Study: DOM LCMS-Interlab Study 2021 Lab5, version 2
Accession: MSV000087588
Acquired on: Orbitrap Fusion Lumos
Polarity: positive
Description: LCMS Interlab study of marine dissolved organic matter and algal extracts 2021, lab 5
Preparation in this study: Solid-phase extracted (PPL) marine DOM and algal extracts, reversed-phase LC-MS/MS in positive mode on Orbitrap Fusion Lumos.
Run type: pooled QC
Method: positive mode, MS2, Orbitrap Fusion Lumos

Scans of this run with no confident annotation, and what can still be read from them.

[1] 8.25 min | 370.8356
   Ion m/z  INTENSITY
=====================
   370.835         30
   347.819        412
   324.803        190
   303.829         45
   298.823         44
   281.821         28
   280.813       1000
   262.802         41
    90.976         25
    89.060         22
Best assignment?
Reads as inorganic or metal-containing ion.

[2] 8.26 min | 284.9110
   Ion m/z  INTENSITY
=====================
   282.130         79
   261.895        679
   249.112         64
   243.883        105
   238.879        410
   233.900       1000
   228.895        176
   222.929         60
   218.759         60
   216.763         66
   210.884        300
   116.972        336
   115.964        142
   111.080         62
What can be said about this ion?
Reads as inorganic or metal-containing ion.

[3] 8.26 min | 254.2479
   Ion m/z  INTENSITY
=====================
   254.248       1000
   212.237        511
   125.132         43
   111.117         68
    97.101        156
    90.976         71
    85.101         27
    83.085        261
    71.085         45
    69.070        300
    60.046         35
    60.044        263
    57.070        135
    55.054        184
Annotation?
Likely formula C16H31NO ([M+H]+, ion C16H32NO+).
Annotated peaks: 254.248 = precursor; 212.237 = C14H30N+ (C2H2O lost); 125.132 = C9H17+ (C7H15NO lost); 111.117 = C8H15+ (C8H17NO lost); 97.101 = C7H13+ (C9H19NO lost); 85.101 = C6H13+ (C10H19NO lost); 83.085 = C6H11+ (C10H21NO lost); 71.085 = C5H11+ (C11H21NO lost); 69.070 = C5H9+ (C11H23NO lost); 60.044 = C2H6NO+ (C14H26 lost); 57.070 = C4H9+ (C12H23NO lost); 55.054 = C4H7+ (C12H25NO lost)

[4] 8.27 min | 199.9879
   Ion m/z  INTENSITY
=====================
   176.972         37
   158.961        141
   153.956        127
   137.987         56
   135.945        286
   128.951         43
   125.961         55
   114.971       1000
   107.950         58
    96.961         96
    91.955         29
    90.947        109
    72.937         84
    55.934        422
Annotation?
Reads as inorganic or metal-containing ion.

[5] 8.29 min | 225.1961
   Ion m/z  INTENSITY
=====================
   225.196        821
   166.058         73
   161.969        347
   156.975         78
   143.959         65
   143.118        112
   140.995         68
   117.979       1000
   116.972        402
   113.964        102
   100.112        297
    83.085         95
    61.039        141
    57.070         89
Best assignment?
The ion is C13H25N2O+. This scan alone may not settle the call.

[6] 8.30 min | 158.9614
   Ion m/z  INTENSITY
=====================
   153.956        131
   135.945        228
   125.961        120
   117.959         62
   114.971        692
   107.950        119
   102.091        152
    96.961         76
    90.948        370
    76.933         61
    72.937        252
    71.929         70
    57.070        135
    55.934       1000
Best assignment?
Reads as inorganic or metal-containing ion.

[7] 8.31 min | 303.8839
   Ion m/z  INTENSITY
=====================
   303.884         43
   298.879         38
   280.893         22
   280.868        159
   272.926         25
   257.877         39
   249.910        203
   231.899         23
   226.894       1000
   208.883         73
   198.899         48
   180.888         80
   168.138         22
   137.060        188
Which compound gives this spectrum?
Reads as inorganic or metal-containing ion.

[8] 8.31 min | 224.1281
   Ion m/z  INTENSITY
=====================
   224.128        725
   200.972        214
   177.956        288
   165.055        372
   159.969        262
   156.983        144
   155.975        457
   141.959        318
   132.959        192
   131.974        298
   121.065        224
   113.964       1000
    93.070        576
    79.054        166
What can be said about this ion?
Best ion formula, uncertain: C12H18NO3+. Much of the strong signal is not assigned to this ion.

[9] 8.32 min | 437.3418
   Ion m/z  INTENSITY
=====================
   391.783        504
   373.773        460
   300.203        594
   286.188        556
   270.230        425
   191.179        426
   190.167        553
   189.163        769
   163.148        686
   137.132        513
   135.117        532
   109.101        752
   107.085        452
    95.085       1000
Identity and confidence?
The ion is C30H45O2+. Much of the strong signal is not assigned to this ion.

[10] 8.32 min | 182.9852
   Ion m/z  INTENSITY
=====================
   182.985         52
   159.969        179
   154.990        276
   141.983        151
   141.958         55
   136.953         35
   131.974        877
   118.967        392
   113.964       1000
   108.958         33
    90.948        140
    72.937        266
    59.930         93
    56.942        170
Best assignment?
Reads as inorganic or metal-containing ion.

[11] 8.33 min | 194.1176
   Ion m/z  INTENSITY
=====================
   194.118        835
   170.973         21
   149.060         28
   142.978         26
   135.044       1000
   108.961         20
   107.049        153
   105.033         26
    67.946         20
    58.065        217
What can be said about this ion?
Likely formula C11H16NO2 ([M]+, ion C11H16NO2+).
Chance of each structure for C11H16NO2 [M]+: (4-carboxyphenyl)methyl-trimethylazanium, C[N+](C)(C)Cc1ccc(C(=O)O)cc1: 0.57; (3-carboxyphenyl)methyl-trimethylazanium, C[N+](C)(C)Cc1cccc(C(=O)O)c1: 0.06; not listed: 0.37
Annotated peaks: 194.118 = precursor; 135.044 = C8H7O2+ (C3H9N lost); 107.049 = C7H7O+ (C4H9NO lost); 58.065 = C3H8N+ (C8H8O2 lost)

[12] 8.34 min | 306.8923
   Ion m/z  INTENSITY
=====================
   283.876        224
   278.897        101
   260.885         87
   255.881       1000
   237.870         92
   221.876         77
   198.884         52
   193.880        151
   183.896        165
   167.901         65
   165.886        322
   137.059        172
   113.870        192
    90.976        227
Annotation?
Reads as inorganic or metal-containing ion.

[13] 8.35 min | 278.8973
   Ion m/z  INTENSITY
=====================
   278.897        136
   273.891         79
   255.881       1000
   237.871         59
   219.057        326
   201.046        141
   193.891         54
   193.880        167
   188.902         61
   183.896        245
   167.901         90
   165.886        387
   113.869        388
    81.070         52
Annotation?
Reads as inorganic or metal-containing ion.

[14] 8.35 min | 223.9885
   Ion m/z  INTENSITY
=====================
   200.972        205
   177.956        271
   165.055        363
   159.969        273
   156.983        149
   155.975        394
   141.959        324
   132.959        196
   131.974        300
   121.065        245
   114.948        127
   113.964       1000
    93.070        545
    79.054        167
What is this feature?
Reads as inorganic or metal-containing ion.

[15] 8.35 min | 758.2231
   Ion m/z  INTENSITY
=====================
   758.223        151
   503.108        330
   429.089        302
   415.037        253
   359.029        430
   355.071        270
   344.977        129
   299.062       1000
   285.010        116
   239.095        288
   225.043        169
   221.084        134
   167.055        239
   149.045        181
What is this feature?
Unassigned.
